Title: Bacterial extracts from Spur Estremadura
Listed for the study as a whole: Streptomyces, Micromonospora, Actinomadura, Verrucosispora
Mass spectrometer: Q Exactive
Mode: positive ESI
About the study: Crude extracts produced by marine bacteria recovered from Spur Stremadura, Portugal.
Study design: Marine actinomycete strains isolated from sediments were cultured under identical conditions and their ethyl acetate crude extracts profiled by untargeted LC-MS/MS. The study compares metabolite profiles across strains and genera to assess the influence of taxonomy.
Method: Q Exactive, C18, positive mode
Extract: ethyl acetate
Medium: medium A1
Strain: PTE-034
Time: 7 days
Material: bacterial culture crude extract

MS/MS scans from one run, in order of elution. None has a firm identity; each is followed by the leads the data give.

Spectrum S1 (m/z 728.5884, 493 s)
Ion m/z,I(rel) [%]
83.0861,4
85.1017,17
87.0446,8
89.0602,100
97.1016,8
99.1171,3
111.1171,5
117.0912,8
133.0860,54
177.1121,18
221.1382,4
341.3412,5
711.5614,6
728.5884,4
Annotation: [M+NH4]+ of C38H78O11; a weak lead is CCCCCCCCCCCCCCCCCCOCCOCCOCCOCCOCCOCCOCCOCCOCCOCCO or something close to it. Class: Organooxygen compounds. Confidence 0.53.
Peak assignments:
- 728.5884 C38H82NO11+ (precursor)
- 711.5614 C38H79O11+ loss of NH3
- 341.3412 C22H45O2+
- 117.0912 C6H13O2+
- 111.1171 C8H15+
- 97.1016 C7H13+
- 87.0446 C4H7O2+
- 85.1017 C6H13+
- 83.0861 C6H11+
Structure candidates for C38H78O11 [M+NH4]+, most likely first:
- CCCCCCCCCCCCCCCCCCOCCOCCOCCOCCOCCOCCOCCOCCOCCOCCO 0.53
- something else 0.47

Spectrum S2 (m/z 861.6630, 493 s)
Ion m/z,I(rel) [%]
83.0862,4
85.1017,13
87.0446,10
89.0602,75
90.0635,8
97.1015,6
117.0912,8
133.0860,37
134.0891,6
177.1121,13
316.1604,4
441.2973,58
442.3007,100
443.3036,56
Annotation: By mass alone: 97.1015 C7H13+, 89.0602 C4H9O2+, 87.0446 C4H7O2+, 85.1017 C6H13+. Formula: undetermined. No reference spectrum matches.

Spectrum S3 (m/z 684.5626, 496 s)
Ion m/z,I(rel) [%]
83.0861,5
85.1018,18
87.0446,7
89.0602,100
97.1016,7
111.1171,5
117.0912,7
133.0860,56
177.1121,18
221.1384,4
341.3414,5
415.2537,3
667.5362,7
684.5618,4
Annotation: [M+NH4]+ of C36H74O10; a weak lead is CCCCCCCCCCCCCCCCCCOCCOCCOCCOCCOCCOCCOCCOCCOCCO or something close to it. Class: Organooxygen compounds. Confidence 0.54.
Peak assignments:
- 684.5618 C36H78NO10+ (precursor)
- 667.5362 C36H75O10+ loss of NH3
- 341.3414 C22H45O2+
- 117.0912 C6H13O2+
- 111.1171 C8H15+
- 97.1016 C7H13+
- 87.0446 C4H7O2+
- 85.1018 C6H13+
- 83.0861 C6H11+
Structure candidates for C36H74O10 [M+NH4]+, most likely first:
- CCCCCCCCCCCCCCCCCCOCCOCCOCCOCCOCCOCCOCCOCCOCCO 0.54
- something else 0.46

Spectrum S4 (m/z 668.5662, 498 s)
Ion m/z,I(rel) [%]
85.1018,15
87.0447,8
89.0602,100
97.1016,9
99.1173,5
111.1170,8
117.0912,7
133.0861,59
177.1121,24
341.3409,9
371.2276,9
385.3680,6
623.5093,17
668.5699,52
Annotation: Likely formula C36H74O9 ([M+NH4]+, ion C36H78NO9+). Confidence 0.84.
Peak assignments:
- 668.5699 C36H78NO9+ (precursor)
- 623.5093 C34H71O9+ loss of C2H7N
- 371.2276 C16H35O9+
- 341.3409 C22H45O2+
- 117.0912 C6H13O2+
- 111.1170 C8H15+
- 99.1173 C7H15+
- 97.1016 C7H13+
- 87.0447 C4H7O2+
- 85.1018 C6H13+
Structure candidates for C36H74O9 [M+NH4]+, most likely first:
- CCCCCCCCCCOCCOCCOCCOCCOCCOCCOCCOCCOCCCCCCCCCC 0.26
- CCCCCCCCCCCCCCCCCCCCOCCOCCOCCOCCOCCOCCOCCOCCO (in silico) 0.07
- something else 0.67

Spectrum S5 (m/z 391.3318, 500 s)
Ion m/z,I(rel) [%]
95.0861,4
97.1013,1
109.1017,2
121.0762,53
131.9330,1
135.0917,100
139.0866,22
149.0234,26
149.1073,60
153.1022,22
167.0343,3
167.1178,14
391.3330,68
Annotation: Tentative composition C24H43N2O2+. Confidence 0.59.
Peak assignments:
- 391.3330 C24H43N2O2+ (precursor)
- 167.1178 C9H15N2O+
- 153.1022 C8H13N2O+
- 149.1073 C9H13N2+
- 139.0866 C7H11N2O+
- 135.0917 C8H11N2+
- 121.0762 C7H9N2+

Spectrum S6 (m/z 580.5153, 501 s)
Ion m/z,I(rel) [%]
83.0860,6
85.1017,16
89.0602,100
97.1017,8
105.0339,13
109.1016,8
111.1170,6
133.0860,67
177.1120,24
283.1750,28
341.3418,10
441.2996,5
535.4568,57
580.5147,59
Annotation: Likely formula C32H66O7 ([M+NH4]+, ion C32H70NO7+). Confidence 0.84.
Peak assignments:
- 580.5147 C32H70NO7+ (precursor)
- 535.4568 C30H63O7+ loss of C2H7N
- 283.1750 C12H27O7+
- 111.1170 C8H15+
- 109.1016 C8H13+
- 105.0339 C7H5O+
- 97.1017 C7H13+
- 85.1017 C6H13+
- 83.0860 C6H11+
Structure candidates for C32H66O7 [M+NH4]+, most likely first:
- CCCCCCCCCCCCCCCCCCCCOCCOCCOCCOCCOCCOCCO (in silico) 0.16
- CCCCCCCCCCCCCCCCCCOCCOCCOCCOCCOCCOCCOCC 0.03
- something else 0.81

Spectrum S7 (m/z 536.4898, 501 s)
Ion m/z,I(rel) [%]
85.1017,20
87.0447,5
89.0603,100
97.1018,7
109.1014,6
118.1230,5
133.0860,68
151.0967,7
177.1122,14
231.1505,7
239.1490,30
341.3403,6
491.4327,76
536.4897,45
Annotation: Likely formula C30H62O6 ([M+NH4]+, ion C30H66NO6+). Confidence 0.88.
Peak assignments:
- 536.4897 C30H66NO6+ (precursor)
- 491.4327 C28H59O6+ loss of C2H7N
- 239.1490 C10H23O6+
- 151.0967 C6H15O4+
- 109.1014 C8H13+
- 97.1018 C7H13+
- 87.0447 C4H7O2+
- 85.1017 C6H13+
Structure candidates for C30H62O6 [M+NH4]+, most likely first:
- CCCCCCCCCCCCCCCCCCCCOCCOCCOCCOCCOCCO (in silico) 0.15
- something else 0.85

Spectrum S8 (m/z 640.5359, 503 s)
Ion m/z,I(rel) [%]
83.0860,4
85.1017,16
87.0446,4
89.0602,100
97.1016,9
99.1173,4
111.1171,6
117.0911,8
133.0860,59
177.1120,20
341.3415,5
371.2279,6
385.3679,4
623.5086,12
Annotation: [M+NH4]+ of C34H70O9; a weak lead is CCCCCCCCCCCCCCCCCCOCCOCCOCCOCCOCCOCCOCCOCCO or something close to it. Class: Organooxygen compounds. Confidence 0.63.
Peak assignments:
- 623.5086 C34H71O9+ loss of NH3
- 371.2279 C16H35O9+
- 341.3415 C22H45O2+
- 117.0911 C6H13O2+
- 111.1171 C8H15+
- 97.1016 C7H13+
- 87.0446 C4H7O2+
- 85.1017 C6H13+
Structure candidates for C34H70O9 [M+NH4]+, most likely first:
- CCCCCCCCCCCCCCCCCCOCCOCCOCCOCCOCCOCCOCCOCCO 0.63
- something else 0.37

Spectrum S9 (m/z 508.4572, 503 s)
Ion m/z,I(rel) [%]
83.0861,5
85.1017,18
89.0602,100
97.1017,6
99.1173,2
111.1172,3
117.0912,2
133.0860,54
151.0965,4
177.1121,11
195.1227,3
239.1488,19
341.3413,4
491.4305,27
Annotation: [M+NH4]+ of C28H58O6; a weak lead is 2-[2-[2-[2-(2-octadecoxyethoxy)ethoxy]ethoxy]ethoxy]ethanol, CCCCCCCCCCCCCCCCCCOCCOCCOCCOCCOCCO or something close to it. Class: Organooxygen compounds. Confidence 0.60.
Peak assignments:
- 491.4305 C28H59O6+ loss of NH3
- 239.1488 C10H23O6+
- 151.0965 C6H15O4+
- 97.1017 C7H13+
- 85.1017 C6H13+
- 83.0861 C6H11+
Structure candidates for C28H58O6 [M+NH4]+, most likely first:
- 2-[2-[2-[2-(2-octadecoxyethoxy)ethoxy]ethoxy]ethoxy]ethanol, CCCCCCCCCCCCCCCCCCOCCOCCOCCOCCOCCO 0.60
- something else 0.40

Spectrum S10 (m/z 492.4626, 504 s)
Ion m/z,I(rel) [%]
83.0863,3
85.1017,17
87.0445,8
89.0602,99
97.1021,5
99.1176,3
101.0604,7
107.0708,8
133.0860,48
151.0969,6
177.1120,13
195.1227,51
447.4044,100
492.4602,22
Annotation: [M+NH4]+ of C28H58O5; a weak lead is 2-[2-[2-(2-icosoxyethoxy)ethoxy]ethoxy]ethanol, CCCCCCCCCCCCCCCCCCCCOCCOCCOCCOCCO or something close to it. Confidence 0.52.
Peak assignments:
- 492.4602 C28H62NO5+ (precursor)
- 447.4044 C26H55O5+ loss of C2H7N
- 195.1227 C8H19O5+
- 151.0969 C6H15O4+
- 107.0708 C4H11O3+
- 101.0604 C5H9O2+
- 97.1021 C7H13+
- 87.0445 C4H7O2+
- 85.1017 C6H13+
Structure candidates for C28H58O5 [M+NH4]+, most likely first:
- 2-[2-[2-(2-icosoxyethoxy)ethoxy]ethoxy]ethanol, CCCCCCCCCCCCCCCCCCCCOCCOCCOCCOCCO 0.52
- CC(C)CCCC(C)CCCC(C)CCCC(C)CCOCCOCCOCCOCCO (in silico) 0.03
- something else 0.45

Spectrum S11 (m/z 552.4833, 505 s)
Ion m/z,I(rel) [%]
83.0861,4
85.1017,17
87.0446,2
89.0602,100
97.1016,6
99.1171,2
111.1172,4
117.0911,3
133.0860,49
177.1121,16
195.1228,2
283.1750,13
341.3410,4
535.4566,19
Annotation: Likely CCCCCCCCCCCCCCCCCCOCCOCCOCCOCCOCCOCCO or a close isomer (C30H62O7, [M+NH4]+). Class: Organooxygen compounds. Confidence 0.71.
Peak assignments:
- 535.4566 C30H63O7+ loss of NH3
- 283.1750 C12H27O7+
- 97.1016 C7H13+
- 85.1017 C6H13+
- 83.0861 C6H11+
Structure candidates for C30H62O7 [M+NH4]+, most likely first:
- CCCCCCCCCCCCCCCCCCOCCOCCOCCOCCOCCOCCO 0.71
- something else 0.29

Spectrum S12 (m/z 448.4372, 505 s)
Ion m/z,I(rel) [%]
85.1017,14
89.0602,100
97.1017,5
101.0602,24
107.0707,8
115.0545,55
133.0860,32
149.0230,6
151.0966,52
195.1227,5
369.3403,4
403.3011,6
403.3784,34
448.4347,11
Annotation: [M+NH4]+ of C26H54O4; a weak lead is 2-[2-(2-icosoxyethoxy)ethoxy]ethanol, CCCCCCCCCCCCCCCCCCCCOCCOCCOCCO or something close to it. Confidence 0.51.
Peak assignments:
- 448.4347 C26H58NO4+ (precursor)
- 403.3784 C24H51O4+ loss of C2H7N
- 151.0966 C6H15O4+
- 107.0707 C4H11O3+
- 101.0602 C5H9O2+
- 97.1017 C7H13+
- 85.1017 C6H13+
Structure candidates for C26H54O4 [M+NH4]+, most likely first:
- 2-[2-(2-icosoxyethoxy)ethoxy]ethanol, CCCCCCCCCCCCCCCCCCCCOCCOCCOCCO 0.51
- CC(C)CCCC(C)CCCC(C)CCCC(C)CCOCCOCCOCCO 0.05
- something else 0.44

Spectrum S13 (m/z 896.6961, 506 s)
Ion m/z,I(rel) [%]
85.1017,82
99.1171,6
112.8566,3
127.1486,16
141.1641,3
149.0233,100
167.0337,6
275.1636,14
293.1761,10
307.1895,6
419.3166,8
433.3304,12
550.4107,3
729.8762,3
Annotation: By mass alone: 127.1486 C9H19+, 99.1171 C7H15+, 85.1017 C6H13+. Formula: undetermined. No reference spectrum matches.

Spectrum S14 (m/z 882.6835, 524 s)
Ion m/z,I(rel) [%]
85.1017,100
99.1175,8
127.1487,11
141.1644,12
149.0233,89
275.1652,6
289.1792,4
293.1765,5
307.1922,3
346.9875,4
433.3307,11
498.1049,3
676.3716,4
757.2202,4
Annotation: Tentative composition C54H92NO8+. Another ion of the same compound would help confirm this. Confidence 0.74.
Peak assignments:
- 433.3307 C27H45O4+
- 293.1765 C17H25O4+
- 289.1792 C18H25O3+
- 275.1652 C17H23O3+
- 149.0233 C8H5O3+
- 141.1644 C10H21+
- 127.1487 C9H19+
- 99.1175 C7H15+
- 85.1017 C6H13+

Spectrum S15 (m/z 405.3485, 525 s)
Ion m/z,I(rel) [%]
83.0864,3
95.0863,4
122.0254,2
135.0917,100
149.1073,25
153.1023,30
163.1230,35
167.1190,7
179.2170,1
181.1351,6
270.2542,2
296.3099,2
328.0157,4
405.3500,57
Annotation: Likely formula C25H44N2O2 ([M+H]+, ion C25H45N2O2+). Confidence 0.73.
Peak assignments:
- 405.3500 C25H45N2O2+ (precursor)
- 167.1190 C9H15N2O+
- 163.1230 C10H15N2+
- 153.1023 C8H13N2O+
- 149.1073 C9H13N2+
- 135.0917 C8H11N2+
Structure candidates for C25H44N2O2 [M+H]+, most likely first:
- CCCCCCCCCCCCCCCCC(=O)OCc1nc(C)c(C)nc1C (in silico) 0.16
- something else 0.84

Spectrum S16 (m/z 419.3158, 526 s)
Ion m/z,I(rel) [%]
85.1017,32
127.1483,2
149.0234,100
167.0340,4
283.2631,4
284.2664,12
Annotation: Likely formula C26H42O4 ([M+H]+, ion C26H43O4+). Class: Benzene and substituted derivatives. Confidence 0.98.
Peak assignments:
- 283.2631 C18H35O2+ loss of C8H8O2
- 149.0234 C8H5O3+
- 85.1017 C6H13+
Structure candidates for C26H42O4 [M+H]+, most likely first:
- Diisononyl phthalate, CC(C)CCCCCCOC(=O)c1ccccc1C(=O)OCCCCCCC(C)C 0.30
- Bis(3,5,5-trimethylhexyl) phthalate, CC(CCOC(=O)c1ccccc1C(=O)OCCC(C)CC(C)(C)C)CC(C)(C)C 0.06
- Dinonyl phthalate, CCCCCCCCCOC(=O)c1ccccc1C(=O)OCCCCCCCCC 0.05
- something else 0.59

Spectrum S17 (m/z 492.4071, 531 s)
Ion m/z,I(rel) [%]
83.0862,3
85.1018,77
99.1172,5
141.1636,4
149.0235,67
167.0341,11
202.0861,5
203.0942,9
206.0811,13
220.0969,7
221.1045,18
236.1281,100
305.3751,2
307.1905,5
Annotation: The ion is C30H54NO4+. Class: Benzene and substituted derivatives. This scan alone may not settle the call. Confidence 0.92.
Peak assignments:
- 307.1905 C18H27O4+ loss of C12H27N
- 236.1281 C13H18NO3+
- 221.1045 C12H15NO3+•
- 220.0969 C12H14NO3+
- 206.0811 C11H12NO3+
- 202.0861 C12H12NO2+
- 167.0341 C8H7O4+
- 149.0235 C8H5O3+
- 141.1636 C10H21+
- 99.1172 C7H15+
- 85.1018 C6H13+

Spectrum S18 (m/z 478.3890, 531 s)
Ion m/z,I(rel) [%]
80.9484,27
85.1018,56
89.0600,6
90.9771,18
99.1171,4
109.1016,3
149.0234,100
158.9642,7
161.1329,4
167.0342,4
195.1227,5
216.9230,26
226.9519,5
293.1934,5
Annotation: Likely formula C29H48O4 ([M+NH4]+, ion C29H52NO4+). Confidence 0.85.
Peak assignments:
- 161.1329 C12H17+
- 149.0234 C8H5O3+
- 85.1018 C6H13+

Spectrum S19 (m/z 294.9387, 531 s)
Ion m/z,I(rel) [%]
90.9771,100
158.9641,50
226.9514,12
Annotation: Likely inorganic or metal-containing ion. Confidence 0.80.

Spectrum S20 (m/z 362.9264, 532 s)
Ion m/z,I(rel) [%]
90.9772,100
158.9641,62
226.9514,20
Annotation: Likely inorganic or metal-containing ion. Confidence 0.80.

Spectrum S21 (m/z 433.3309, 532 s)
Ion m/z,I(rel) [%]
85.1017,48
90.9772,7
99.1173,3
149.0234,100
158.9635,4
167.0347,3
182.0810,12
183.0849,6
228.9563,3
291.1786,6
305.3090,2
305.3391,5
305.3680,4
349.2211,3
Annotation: By mass alone: 85.1017 C6H13+. Formula: undetermined. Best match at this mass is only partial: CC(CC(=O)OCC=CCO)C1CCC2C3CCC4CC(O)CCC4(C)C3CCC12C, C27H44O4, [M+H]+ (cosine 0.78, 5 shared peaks).

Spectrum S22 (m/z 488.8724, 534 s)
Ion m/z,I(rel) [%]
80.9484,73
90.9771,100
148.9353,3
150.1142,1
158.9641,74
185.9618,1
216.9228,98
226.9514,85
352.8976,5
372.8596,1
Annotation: Likely inorganic or metal-containing ion. Confidence 0.80.

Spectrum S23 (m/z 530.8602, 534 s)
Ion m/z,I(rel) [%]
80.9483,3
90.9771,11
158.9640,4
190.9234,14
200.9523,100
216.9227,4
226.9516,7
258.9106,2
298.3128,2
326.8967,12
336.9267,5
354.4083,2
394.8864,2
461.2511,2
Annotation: Likely inorganic or metal-containing ion. Confidence 0.80.

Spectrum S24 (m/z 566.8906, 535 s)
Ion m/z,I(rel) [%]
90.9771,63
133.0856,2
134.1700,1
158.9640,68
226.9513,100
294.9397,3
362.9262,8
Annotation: Likely inorganic or metal-containing ion. Confidence 0.80.

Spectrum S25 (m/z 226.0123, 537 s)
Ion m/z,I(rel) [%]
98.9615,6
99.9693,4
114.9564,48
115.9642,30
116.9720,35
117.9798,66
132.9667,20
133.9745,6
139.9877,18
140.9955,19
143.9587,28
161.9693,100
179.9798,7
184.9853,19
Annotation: Likely inorganic or metal-containing ion. Confidence 0.80.

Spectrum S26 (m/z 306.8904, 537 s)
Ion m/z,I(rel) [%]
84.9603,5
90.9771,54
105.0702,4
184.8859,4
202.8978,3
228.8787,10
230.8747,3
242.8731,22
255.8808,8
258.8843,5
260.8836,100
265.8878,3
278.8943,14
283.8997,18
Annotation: Likely inorganic or metal-containing ion. Confidence 0.80.

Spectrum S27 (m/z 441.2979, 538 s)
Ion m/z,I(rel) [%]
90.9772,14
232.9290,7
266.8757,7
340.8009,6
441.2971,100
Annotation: The ion is C26H42NaO4+. Another ion of the same compound would help confirm this.

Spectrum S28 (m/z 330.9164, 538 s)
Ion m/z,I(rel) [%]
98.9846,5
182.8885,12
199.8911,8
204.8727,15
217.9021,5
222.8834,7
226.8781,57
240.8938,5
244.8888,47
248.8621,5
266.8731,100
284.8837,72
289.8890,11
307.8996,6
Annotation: Likely inorganic or metal-containing ion. Confidence 0.80.

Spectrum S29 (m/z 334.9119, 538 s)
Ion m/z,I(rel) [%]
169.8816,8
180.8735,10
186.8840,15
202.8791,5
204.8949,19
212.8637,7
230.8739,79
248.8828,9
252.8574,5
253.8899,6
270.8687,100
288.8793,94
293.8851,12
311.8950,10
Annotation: Likely inorganic or metal-containing ion. Confidence 0.80.
